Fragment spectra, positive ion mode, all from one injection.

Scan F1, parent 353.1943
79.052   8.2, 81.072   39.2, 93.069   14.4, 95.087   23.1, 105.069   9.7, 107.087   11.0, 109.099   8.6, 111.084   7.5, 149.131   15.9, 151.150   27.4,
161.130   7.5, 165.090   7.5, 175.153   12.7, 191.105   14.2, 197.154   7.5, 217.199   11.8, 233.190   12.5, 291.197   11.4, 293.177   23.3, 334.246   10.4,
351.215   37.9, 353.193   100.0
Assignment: Composition C17H30NaO6+; not identified further. A better scan would help confirm this. Retention 4.1 min.

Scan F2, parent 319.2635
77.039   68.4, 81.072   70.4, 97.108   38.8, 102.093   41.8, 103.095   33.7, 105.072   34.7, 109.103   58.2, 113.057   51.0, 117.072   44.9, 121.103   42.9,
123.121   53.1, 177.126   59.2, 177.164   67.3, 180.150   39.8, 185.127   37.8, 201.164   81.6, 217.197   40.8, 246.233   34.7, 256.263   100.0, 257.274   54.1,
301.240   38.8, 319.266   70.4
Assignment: Composition C21H35O2+; not identified further. A better scan would help confirm this. Retention 4.1 min.

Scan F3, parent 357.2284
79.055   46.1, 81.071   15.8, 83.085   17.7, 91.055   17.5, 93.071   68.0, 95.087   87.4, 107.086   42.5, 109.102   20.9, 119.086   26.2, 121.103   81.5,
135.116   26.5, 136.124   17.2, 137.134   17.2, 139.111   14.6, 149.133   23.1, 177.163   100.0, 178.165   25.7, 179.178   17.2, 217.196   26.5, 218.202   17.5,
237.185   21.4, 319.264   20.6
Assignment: C19H33O6+; most likely C19H32O6 as [M+H]+. No structure assigned. Retention 4.2 min.

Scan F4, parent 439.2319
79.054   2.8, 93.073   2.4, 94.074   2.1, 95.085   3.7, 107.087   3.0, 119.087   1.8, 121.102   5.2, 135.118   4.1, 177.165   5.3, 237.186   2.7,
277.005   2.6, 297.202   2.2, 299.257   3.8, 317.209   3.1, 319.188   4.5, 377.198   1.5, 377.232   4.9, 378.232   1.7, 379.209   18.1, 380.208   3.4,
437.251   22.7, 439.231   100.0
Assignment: Losses from the precursor: C2H4O2 to 379.209. Main product ions: 379.209 C19H32NaO6+, 177.165 C13H21+, 121.102 C9H13+. C21H36NaO8+; most likely C21H36O8 as [M+Na]+. No structure assigned. Class: Carboxylic acids and derivatives. Estimated probability 0.95. Retention 4.2 min.

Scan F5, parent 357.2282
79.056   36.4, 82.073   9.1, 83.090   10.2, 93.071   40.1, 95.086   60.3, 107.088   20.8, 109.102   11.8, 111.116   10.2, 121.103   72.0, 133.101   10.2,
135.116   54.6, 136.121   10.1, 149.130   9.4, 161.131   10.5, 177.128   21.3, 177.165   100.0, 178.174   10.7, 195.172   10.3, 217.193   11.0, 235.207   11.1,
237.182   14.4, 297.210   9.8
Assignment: Losses from the precursor: C6H12O6 to 177.165. Low-mass fragments fit 133.101 C10H13+, 109.102 C8H13+, 95.086 C7H11+, 93.071 C7H9+. Retention 4.2 min.

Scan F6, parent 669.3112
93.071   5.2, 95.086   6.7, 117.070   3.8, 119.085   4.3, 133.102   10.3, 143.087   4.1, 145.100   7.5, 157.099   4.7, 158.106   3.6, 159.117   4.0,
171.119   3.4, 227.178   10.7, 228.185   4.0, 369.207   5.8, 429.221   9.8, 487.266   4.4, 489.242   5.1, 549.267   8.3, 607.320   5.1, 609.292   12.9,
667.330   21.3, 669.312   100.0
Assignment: Losses from the precursor: C2H4O2 to 609.292. Assigned ions: 487.266 C26H40NaO7+, 369.207 C21H30NaO4+, 133.102 C10H13+, 119.085 C9H11+, 95.086 C7H11+, 93.071 C7H9+. Best ion formula, uncertain: C31H50NaO14+. Estimated probability 0.71. Retention 4.2 min.

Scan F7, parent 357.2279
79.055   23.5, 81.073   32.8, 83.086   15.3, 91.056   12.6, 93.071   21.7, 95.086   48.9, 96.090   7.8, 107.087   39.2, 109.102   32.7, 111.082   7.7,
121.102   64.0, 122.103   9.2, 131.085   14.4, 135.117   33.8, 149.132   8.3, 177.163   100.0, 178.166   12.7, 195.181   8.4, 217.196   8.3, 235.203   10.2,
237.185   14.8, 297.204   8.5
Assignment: Losses from the precursor: C6H12O6 to 177.163. C19H33O6+; most likely C19H32O6 as [M+H]+. No structure assigned. Estimated probability 0.95. Retention 4.2 min.

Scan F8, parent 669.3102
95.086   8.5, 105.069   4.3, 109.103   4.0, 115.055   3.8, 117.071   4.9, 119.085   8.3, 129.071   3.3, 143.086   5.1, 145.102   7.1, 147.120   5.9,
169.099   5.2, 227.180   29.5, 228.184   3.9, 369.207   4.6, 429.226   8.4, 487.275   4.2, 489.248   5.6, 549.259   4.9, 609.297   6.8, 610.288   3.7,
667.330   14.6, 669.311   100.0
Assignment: Losses from the precursor: C6H12O6 to 489.248. Best ion formula, uncertain: C31H50NaO14+. A better scan would help confirm this. Estimated probability 0.70. Retention 4.2 min.

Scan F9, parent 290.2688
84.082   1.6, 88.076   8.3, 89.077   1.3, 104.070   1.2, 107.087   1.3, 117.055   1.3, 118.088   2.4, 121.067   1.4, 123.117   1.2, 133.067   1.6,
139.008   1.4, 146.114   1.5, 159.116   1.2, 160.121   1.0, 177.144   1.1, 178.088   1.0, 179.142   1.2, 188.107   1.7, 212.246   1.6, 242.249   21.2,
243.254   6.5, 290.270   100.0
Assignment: Best ion formula, uncertain: C16H36NO3+. Estimated probability 0.50. Retention 4.2 min.
Ranked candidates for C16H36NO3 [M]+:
dodecyl-hydroxy-bis(2-hydroxyethyl)azanium, CCCCCCCCCCCC[N+](O)(CCO)CCO, p=0.43
not listed, p=0.57

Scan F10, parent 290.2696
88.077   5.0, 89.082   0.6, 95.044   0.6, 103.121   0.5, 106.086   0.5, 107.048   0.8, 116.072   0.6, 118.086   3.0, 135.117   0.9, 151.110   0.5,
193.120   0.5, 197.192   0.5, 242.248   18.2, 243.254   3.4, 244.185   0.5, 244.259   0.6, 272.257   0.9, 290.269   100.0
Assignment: Main product ions: 272.257 C16H34NO2+, 242.248 C15H32NO+, 135.117 C10H15+, 118.086 C5H12NO2+, 88.077 C4H10NO+. Best ion formula, uncertain: C16H36NO3+. Estimated probability 0.50. Retention 4.2 min.
Ranked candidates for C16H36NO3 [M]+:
dodecyl-hydroxy-bis(2-hydroxyethyl)azanium, CCCCCCCCCCCC[N+](O)(CCO)CCO, p=0.43
not listed, p=0.57

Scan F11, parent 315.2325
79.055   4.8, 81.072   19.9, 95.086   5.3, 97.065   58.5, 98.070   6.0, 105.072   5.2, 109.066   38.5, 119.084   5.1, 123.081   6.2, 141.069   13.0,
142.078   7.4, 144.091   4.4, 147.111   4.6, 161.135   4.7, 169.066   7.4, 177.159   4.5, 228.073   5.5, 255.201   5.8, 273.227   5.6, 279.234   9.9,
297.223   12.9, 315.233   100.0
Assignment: Losses from the precursor: H2O to 297.223. Tentatively progesterone, CC(=O)C1CCC2C3CCC4=CC(=O)CCC4(C)C3CCC12C (C21H30O2, [M+H]+). Class: Steroids and steroid derivatives. Estimated probability 0.63. Retention 4.2 min.
Ranked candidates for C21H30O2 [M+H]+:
progesterone, CC(=O)C1CCC2C3CCC4=CC(=O)CCC4(C)C3CCC12C, p=0.63
C=C1CCC(O)CC1=CC=C1CCCC2(C)C(C(C)=O)CCC12, p=0.08
CC1OC12CCC1C3CCC4=CC(=O)CCC4(C)C3CCC12C, p=0.04
CC12CCC(=O)C=C1CCC1C2CCC2(C)C1CCC21CC1O, p=0.03
not listed, p=0.22

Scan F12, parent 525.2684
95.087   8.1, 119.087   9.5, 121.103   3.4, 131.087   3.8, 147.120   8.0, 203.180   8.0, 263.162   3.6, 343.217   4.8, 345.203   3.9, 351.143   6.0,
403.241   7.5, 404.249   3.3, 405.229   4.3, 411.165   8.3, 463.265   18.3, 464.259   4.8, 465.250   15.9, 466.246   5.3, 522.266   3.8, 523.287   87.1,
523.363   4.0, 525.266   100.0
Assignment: Losses from the precursor: C2H4O2 to 465.250. Low-mass fragments fit 119.087 C9H11+. Retention 4.2 min.

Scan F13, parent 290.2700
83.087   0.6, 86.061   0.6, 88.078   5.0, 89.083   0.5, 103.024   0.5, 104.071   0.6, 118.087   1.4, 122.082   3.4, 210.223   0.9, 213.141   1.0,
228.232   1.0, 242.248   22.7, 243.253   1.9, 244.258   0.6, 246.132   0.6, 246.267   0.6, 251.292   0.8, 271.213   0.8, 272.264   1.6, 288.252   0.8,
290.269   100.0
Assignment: C16H36NO3+; most likely C16H35NO3 as [M+H]+. No structure assigned. Class: Organonitrogen compounds. Estimated probability 0.79. Retention 4.2 min.
Ranked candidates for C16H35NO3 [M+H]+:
N,N-bis(2-hydroxyethyl)dodecan-1-amine oxide, CCCCCCCCCCCC[N+]([O-])(CCO)CCO, p=0.46
not listed, p=0.54

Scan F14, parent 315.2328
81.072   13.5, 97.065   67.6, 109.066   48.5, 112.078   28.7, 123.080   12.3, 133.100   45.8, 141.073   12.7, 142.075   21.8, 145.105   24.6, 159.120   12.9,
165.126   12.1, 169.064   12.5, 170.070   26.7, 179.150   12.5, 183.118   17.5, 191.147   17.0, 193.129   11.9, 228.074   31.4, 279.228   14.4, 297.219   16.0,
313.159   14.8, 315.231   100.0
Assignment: Main product ions: 183.118 C14H15+, 109.066 C7H9O+, 97.065 C6H9O+. C21H31O2+; most likely C21H30O2 as [M+H]+. No structure assigned. Retention 4.2 min.

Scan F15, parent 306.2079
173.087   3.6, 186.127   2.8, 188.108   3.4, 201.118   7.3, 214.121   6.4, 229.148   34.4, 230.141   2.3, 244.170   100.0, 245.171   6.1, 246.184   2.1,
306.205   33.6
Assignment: C18H28NO3+; most likely C18H27NO3 as [M+H]+. No structure assigned. Estimated probability 0.79. Retention 4.2 min.

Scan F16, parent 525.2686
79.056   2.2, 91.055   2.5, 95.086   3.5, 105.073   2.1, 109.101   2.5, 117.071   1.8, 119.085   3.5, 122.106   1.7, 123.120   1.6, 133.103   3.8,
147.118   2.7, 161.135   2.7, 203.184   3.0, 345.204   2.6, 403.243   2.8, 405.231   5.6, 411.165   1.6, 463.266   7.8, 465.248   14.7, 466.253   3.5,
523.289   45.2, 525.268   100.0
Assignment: Losses from the precursor: C2H4O2 to 465.248. Low-mass fragments fit 147.118 C11H15+, 133.103 C10H13+, 109.101 C8H13+, 95.086 C7H11+, 91.055 C7H7+. Retention 4.2 min.

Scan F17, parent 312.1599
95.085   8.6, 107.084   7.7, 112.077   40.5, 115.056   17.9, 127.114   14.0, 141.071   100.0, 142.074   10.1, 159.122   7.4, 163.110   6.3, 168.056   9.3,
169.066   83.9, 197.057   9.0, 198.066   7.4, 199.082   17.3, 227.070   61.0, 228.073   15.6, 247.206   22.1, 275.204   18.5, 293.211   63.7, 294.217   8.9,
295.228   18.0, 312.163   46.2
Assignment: Tentatively Piperettine, O=C(C=CC=CC=Cc1ccc2c(c1)OCO2)N1CCCCC1 (C19H21NO3, [M+H]+). Class: Benzodioxoles. A better scan would help confirm this. Estimated probability 0.65. Retention 4.2 min.
Ranked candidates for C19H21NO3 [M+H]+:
Piperettine, O=C(C=CC=CC=Cc1ccc2c(c1)OCO2)N1CCCCC1, p=0.65
not listed, p=0.35

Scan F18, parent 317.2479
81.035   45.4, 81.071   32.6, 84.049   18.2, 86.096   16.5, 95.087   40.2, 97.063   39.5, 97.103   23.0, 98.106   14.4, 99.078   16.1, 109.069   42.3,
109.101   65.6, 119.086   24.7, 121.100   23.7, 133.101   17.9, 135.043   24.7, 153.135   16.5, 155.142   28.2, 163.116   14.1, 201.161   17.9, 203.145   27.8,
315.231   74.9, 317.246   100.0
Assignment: Low-mass fragments fit 119.086 C9H11+, 109.101 C8H13+, 95.087 C7H11+, 86.096 C5H12N+, 81.071 C6H9+, 81.035 C5H5O+. Possible markers: 86.096 (leucine or isoleucine immonium). Retention 4.3 min.

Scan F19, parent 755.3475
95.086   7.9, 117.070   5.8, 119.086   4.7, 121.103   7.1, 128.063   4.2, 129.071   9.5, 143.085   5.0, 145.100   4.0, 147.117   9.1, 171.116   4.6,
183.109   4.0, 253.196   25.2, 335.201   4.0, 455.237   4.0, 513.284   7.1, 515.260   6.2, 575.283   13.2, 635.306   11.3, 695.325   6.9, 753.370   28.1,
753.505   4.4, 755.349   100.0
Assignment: Losses from the precursor: C2H4O2 to 695.325, C6H12O6 to 575.283. Low-mass fragments fit 147.117 C11H15+, 129.071 C10H9+, 121.103 C9H13+, 119.086 C9H11+, 117.070 C9H9+, 95.086 C7H11+. Retention 4.3 min.

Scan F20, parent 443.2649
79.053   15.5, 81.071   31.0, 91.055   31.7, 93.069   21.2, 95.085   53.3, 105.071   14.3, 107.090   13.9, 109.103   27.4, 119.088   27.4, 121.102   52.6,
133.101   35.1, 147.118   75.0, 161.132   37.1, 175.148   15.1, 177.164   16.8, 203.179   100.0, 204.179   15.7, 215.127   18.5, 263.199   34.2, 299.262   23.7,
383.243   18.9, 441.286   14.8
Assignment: Losses from the precursor: C2H4O2 to 383.243. Best ion formula, uncertain: C23H39O8+. Estimated probability 0.56. Retention 4.3 min.
Ranked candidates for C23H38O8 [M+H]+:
Cochliobolin E, CC(=O)OCC1C2C(COC3OC(CO)C(O)C(O)C3O)=C(C)C1(C)CCC2C(C)C, p=0.11
not listed, p=0.89

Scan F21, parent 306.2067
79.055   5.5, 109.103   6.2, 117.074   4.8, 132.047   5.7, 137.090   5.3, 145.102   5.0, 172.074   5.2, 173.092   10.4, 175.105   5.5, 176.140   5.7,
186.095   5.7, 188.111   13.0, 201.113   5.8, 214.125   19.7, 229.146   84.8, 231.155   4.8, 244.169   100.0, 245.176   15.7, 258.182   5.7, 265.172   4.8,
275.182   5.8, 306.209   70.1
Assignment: C18H28NO3+; most likely C18H27NO3 as [M+H]+. No structure assigned. Estimated probability 0.77. Retention 4.3 min.

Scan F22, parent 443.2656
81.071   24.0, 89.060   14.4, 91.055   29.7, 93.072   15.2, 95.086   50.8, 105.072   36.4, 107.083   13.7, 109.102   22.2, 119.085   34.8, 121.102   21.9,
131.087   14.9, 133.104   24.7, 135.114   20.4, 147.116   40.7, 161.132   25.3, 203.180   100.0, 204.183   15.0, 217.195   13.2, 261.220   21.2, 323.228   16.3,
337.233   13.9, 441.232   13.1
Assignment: Best ion formula, uncertain: C23H39O8+. Estimated probability 0.56. Retention 4.3 min.
Ranked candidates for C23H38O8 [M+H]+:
Cochliobolin E, CC(=O)OCC1C2C(COC3OC(CO)C(O)C(O)C3O)=C(C)C1(C)CCC2C(C)C, p=0.11
not listed, p=0.89

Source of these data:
Source: Homo sapiens
Acquired on: maXis
Preparation in this study: Fecal extracts analysed by untargeted LC-MS/MS on a Bruker maXis qTOF mass spectrometer.
Method: maXis qTOF LC-MS/MS
Plant types per week: fewer than 5
Material: feces
Study: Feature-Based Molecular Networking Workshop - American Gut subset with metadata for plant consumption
